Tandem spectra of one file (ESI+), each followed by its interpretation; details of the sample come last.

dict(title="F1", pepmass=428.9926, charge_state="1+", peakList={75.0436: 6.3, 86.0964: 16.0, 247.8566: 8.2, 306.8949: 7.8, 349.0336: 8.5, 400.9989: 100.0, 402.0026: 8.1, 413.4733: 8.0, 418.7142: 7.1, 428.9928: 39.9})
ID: Precursor loses CO to 400.9989. Small ions: 86.0964 C5H12N+, 75.0436 C3H7O2+. tR 206 s.

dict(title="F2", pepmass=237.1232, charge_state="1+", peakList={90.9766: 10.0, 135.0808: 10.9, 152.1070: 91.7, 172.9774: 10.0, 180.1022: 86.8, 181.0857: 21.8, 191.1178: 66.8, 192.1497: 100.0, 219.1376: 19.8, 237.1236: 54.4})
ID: Likely formula C12H16N2O3 ([M+H]+, ion C12H17N2O3+). tR 255 s.
Peak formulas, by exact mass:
237.1236: precursor
191.1178: C11H15N2O+
181.0857: C10H13O3+
180.1022: C10H14NO2+
152.1070: C9H14NO+
135.0808: C9H11O+
Structure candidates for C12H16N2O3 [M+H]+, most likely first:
CCCCc1ccc(C(=O)NCC(=O)O)nc1 (in silico) (0.22)
none of these (0.78)

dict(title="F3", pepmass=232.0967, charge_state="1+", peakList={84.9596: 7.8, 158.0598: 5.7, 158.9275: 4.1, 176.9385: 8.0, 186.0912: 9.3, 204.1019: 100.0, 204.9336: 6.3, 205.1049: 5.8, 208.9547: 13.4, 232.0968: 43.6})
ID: Best ion formula, uncertain: C13H14NO3+. tR 186 s.
Peak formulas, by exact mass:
232.0968: precursor
204.1019: C12H14NO2+
186.0912: C12H12NO+
158.0598: C10H8NO+

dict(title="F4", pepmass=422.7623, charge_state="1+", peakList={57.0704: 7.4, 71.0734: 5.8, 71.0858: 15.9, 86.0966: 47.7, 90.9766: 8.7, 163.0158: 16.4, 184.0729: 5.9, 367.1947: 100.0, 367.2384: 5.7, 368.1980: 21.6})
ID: Small ions: 86.0966 C5H12N+, 71.0858 C5H11+, 57.0704 C4H9+. tR 454 s.

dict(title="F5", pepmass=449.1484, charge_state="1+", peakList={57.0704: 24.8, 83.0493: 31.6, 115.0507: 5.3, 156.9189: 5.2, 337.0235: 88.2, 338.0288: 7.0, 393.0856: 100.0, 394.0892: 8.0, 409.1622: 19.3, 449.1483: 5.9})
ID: Tentatively CC(C)(C)c1ccc(OP2(=O)OCC3(COP(=O)(O)OC3)CO2)c(C(C)(C)C)c1 (C19H30O8P2, [M+H]+). tR 294 s.
Peak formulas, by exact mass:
449.1483: precursor
393.0856: C15H23O8P2+
337.0235: C11H15O8P2+
83.0493: C5H7O+
57.0704: C4H9+
Structure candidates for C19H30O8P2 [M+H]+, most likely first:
CC(C)(C)c1ccc(OP2(=O)OCC3(COP(=O)(O)OC3)CO2)c(C(C)(C)C)c1 (0.52)
none of these (0.48)

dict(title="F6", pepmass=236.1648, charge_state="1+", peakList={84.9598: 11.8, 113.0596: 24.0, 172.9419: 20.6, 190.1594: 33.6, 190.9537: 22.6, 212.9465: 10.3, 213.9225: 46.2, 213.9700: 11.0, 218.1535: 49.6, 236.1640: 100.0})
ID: Likely formula C14H21NO2 ([M+H]+, ion C14H22NO2+). tR 193 s.

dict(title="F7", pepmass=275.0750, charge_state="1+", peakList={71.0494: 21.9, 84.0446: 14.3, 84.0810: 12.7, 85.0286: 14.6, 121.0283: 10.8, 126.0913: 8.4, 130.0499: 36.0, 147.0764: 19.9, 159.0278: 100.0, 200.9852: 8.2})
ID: Small ions: 130.0499 C5H8NO3+, 85.0286 C4H5O2+, 84.0810 C5H10N+, 84.0446 C4H6NO+, 71.0494 C4H7O+. tR 32 s.

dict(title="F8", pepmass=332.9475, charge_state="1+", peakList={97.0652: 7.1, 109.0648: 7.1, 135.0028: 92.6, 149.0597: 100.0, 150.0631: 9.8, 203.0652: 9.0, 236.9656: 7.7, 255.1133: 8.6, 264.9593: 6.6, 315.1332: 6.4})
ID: Small ions: 109.0648 C7H9O+, 97.0652 C6H9O+. tR 233 s.

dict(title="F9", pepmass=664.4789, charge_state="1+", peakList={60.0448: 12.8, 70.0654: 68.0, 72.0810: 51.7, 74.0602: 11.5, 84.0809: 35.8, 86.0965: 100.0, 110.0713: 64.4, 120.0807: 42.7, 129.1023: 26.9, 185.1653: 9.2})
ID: Small ions: 129.1023 C6H13N2O+, 120.0807 C8H10N+, 110.0713 C5H8N3+, 86.0965 C5H12N+, 84.0809 C5H10N+, 74.0602 C3H8NO+, 72.0810 C4H10N+, 70.0654 C4H8N+, 60.0448 C2H6NO+. tR 262 s.

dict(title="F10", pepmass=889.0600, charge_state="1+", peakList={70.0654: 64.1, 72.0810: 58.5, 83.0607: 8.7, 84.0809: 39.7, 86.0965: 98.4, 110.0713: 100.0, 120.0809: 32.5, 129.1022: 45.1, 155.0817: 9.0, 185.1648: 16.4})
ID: Small ions: 155.0817 C7H11N2O2+, 129.1022 C6H13N2O+, 120.0809 C8H10N+, 110.0713 C5H8N3+, 86.0965 C5H12N+, 84.0809 C5H10N+, 83.0607 C4H7N2+, 72.0810 C4H10N+, 70.0654 C4H8N+. tR 264 s.

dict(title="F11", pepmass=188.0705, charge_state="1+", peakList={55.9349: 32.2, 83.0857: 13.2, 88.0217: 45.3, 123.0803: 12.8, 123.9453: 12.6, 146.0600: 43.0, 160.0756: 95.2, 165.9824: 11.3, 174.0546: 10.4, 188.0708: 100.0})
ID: Ion formula C11H10NO2+; adduct and structure open. This scan alone may not settle the call. tR 128 s.
Peak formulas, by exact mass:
188.0708: precursor
174.0546: C10H8NO2+
160.0756: C10H10NO+
146.0600: C9H8NO+

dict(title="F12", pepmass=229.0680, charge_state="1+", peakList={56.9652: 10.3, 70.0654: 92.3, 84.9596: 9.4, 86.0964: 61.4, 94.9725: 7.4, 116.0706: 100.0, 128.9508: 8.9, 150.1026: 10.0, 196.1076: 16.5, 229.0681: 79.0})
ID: Small ions: 70.0654 C4H8N+. tR 39 s.

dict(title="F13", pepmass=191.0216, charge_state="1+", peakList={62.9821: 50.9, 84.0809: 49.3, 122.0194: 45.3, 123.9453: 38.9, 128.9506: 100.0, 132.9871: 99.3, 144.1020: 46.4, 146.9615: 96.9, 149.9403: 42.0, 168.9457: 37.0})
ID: Unassigned. tR 25 s.

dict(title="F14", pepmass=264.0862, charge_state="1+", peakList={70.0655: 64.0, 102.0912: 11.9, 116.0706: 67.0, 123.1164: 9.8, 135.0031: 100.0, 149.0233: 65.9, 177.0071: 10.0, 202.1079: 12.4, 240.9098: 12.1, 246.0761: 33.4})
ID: Precursor loses H2O to 246.0761. Small ions: 116.0706 C5H10NO2+, 70.0655 C4H8N+. tR 167 s.

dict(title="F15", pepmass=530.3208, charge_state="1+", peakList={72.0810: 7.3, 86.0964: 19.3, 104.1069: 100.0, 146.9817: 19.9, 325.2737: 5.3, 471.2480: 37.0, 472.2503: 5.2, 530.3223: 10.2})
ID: A weak lead: LPC 17:1, C25H50NO7P, [M+Na]+. tR 369 s.
Peak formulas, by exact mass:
530.3223: precursor
471.2480: C22H41NaO7P+
325.2737: C20H37O3+
146.9817: C2H5NaO4P+
104.1069: C5H14NO+
86.0964: C5H12N+
72.0810: C4H10N+

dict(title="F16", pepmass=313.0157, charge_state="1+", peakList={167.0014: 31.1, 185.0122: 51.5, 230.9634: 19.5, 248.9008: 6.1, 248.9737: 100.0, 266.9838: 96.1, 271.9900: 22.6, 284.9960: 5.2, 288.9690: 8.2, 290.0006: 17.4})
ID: Likely metal adduct ion. tR 49 s.

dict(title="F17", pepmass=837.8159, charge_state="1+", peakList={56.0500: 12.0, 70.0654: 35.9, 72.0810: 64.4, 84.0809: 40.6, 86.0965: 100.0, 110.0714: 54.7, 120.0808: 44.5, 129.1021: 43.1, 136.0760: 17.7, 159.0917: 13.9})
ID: Small ions: 159.0917 C10H11N2+, 136.0760 C8H10NO+, 129.1021 C6H13N2O+, 120.0808 C8H10N+, 110.0714 C5H8N3+, 86.0965 C5H12N+, 84.0809 C5H10N+, 72.0810 C4H10N+, 70.0654 C4H8N+, 56.0500 C3H6N+. tR 280 s.

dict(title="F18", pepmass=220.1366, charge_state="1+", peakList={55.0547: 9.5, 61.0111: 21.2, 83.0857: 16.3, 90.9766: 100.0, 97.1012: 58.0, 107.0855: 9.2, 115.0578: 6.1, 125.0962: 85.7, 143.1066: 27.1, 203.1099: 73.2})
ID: Ion formula C10H22NO2S+; adduct and structure open. tR 198 s.
Peak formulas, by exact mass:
203.1099: C10H19O2S+
143.1066: C8H15O2+
125.0962: C8H13O+
115.0578: C6H11S+
107.0855: C8H11+
97.1012: C7H13+
83.0857: C6H11+
61.0111: C2H5S+
55.0547: C4H7+

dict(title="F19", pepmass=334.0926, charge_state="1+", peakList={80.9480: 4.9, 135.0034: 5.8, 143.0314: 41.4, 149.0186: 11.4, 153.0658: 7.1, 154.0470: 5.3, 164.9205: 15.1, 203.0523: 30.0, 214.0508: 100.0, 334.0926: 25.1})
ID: Likely formula C11H21NO7S ([M+Na]+, ion C11H21NNaO7S+). tR 24 s.
Peak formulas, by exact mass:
334.0926: precursor
214.0508: C7H13NNaO3S+
203.0523: C6H12NaO6+
154.0470: C5H9NNaO3+
143.0314: C4H8NaO4+
Structure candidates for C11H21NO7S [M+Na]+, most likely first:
CSCCC(NC(C=O)C(O)C(O)C(O)CO)C(=O)O (in silico) (0.12)
none of these (0.88)

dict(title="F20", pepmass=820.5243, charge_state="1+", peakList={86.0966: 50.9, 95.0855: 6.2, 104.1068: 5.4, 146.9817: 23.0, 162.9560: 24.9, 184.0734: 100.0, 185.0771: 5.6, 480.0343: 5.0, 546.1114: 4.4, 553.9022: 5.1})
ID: Small ions: 104.1068 C5H14NO+, 95.0855 C7H11+, 86.0966 C5H12N+. tR 420 s.

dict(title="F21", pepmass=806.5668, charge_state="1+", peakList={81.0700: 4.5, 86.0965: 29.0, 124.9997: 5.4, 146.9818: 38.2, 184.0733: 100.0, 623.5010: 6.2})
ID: Best ion formula, uncertain: C44H82NNaO8P+. tR 542 s.
Peak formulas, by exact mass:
146.9818: C2H5NaO4P+
86.0965: C5H12N+
81.0700: C6H9+

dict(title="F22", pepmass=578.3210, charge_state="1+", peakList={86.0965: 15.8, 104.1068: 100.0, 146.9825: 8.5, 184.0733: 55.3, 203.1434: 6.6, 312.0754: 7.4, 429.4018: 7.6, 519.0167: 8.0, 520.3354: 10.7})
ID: A weak lead: LPC 21:5, C29H50NO7P, [M+Na]+. This ion alone may not settle the call. tR 361 s.
Peak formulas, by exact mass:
203.1434: C14H19O+
146.9825: C2H5NaO4P+
104.1068: C5H14NO+
86.0965: C5H12N+

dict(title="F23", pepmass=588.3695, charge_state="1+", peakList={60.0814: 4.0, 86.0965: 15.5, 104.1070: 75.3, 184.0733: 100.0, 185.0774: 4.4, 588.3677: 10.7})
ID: Small ions: 104.1070 C5H14NO+, 86.0965 C5H12N+. tR 328 s.

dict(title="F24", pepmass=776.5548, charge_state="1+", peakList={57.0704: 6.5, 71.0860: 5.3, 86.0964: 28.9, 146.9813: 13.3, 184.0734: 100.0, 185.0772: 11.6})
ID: Best ion formula, uncertain: C45H79NO7P+. tR 477 s.
Peak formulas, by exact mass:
184.0734: C5H15NO4P+
86.0964: C5H12N+
71.0860: C5H11+
57.0704: C4H9+

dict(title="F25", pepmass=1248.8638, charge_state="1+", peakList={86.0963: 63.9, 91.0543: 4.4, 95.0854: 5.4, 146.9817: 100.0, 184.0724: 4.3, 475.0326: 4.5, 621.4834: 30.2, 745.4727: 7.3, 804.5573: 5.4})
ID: Small ions: 95.0854 C7H11+, 86.0963 C5H12N+. tR 427 s.

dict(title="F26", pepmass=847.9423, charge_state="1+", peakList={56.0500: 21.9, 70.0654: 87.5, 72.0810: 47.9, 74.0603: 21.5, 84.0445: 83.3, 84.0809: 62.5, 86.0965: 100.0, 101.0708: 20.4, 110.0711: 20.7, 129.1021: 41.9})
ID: Small ions: 129.1021 C6H13N2O+, 110.0711 C5H8N3+, 101.0708 C4H9N2O+, 86.0965 C5H12N+, 84.0809 C5H10N+, 84.0445 C4H6NO+, 74.0603 C3H8NO+, 72.0810 C4H10N+, 70.0654 C4H8N+, 56.0500 C3H6N+. tR 321 s.

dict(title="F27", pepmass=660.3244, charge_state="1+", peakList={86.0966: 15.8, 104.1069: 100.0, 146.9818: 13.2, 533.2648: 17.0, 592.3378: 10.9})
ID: Small ions: 104.1069 C5H14NO+, 86.0966 C5H12N+. tR 374 s.

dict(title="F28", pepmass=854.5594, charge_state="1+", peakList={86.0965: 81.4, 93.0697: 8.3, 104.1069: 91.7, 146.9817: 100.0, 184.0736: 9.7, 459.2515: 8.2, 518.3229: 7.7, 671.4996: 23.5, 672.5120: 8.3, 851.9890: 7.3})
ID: Small ions: 104.1069 C5H14NO+, 93.0697 C7H9+, 86.0965 C5H12N+. tR 373 s.

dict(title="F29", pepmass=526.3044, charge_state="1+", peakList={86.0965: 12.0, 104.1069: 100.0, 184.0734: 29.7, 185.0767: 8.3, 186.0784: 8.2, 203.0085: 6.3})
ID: A weak lead: LPS 18:1, C24H46NO9P, [M+H]+. What was isolated is the M+2 isotope of that ion. tR 378 s.

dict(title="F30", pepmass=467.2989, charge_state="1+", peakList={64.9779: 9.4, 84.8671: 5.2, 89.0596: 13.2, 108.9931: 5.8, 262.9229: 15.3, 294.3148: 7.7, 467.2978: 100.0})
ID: Best ion formula, uncertain: C24H44NaO7+. This ion alone may not settle the call. tR 427 s.

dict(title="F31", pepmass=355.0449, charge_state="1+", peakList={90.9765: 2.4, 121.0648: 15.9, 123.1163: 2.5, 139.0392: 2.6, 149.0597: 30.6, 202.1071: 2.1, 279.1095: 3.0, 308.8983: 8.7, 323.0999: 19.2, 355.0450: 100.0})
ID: Small ions: 139.0392 C7H7O3+, 123.1163 C9H15+, 121.0648 C8H9O+. tR 219 s.

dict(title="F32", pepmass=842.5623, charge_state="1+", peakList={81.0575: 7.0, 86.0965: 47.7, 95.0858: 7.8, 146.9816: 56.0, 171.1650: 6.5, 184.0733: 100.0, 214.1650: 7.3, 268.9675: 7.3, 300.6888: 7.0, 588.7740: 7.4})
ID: Best ion formula, uncertain: C47H82NNaO8P+. tR 470 s.
Peak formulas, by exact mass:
146.9816: C2H5NaO4P+
95.0858: C7H11+
86.0965: C5H12N+

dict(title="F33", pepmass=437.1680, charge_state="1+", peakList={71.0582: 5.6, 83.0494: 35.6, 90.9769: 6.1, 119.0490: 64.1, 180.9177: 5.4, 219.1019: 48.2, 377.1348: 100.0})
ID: Small ions: 83.0494 C5H7O+. Tentative formulas, best first: C22H26N2NaO6+ 0.29. tR 310 s.

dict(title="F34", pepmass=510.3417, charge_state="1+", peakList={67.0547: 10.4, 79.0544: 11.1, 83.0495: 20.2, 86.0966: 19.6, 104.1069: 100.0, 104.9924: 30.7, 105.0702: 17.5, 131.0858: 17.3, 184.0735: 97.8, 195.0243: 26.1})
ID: Small ions: 131.0858 C10H11+, 105.0702 C8H9+, 104.1069 C5H14NO+, 86.0966 C5H12N+, 83.0495 C5H7O+, 79.0544 C6H7+, 67.0547 C5H7+. tR 406 s.

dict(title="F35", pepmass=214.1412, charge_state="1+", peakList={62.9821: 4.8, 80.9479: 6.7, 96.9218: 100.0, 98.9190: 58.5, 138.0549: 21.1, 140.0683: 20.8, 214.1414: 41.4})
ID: Ion formula C9H21NNaO3+; adduct and structure open. This ion alone may not settle the call. Much of the strong signal is not assigned to this ion. tR 18 s.
